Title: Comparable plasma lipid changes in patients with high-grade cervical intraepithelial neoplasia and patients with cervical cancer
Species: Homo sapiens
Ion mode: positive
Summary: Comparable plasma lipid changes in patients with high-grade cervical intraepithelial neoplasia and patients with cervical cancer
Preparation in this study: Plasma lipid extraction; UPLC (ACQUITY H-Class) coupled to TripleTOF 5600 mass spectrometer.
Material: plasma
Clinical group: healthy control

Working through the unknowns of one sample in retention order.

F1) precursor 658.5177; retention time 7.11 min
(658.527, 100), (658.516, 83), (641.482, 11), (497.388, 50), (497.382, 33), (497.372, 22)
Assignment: Ion formula probably C37H73NO6P+. Another ion of the same compound would help confirm this.

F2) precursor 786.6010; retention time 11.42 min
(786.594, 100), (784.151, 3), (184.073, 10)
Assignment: Ion formula probably C44H85NO8P+. Estimated probability 0.80.
Annotated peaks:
- 786.594: C44H85NO8P+ precursor
- 184.073: C5H15NO4P+

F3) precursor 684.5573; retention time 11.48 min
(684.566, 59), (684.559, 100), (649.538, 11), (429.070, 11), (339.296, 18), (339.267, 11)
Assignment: Ion formula probably C43H74NO5+.

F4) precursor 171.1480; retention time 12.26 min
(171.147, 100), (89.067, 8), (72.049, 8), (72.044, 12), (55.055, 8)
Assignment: Tentatively 3-Cyclohexyl-1,1-dimethylurea, CN(C)C(=O)NC1CCCCC1 (C9H18N2O, [M+H]+). Estimated probability 0.54.
Annotated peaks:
- 72.044: C3H6NO+ loss of C6H13N
- 55.055: C4H7+
Candidates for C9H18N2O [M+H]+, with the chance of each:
- 3-Cyclohexyl-1,1-dimethylurea, CN(C)C(=O)NC1CCCCC1 (54%)
- N,N,4,4,6-pentamethyl-5,6-dihydro-1,3-oxazin-2-amine, CC1CC(C)(C)N=C(N(C)C)O1 (4%)
- something else (42%)

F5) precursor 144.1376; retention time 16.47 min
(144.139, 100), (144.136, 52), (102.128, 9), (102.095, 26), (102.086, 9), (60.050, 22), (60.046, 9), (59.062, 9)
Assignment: Likely formula C8H17NO ([M+H]+, ion C8H18NO+).

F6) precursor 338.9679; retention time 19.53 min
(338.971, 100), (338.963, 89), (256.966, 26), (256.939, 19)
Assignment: Reads as inorganic or metal-containing ion. Estimated probability 0.65.
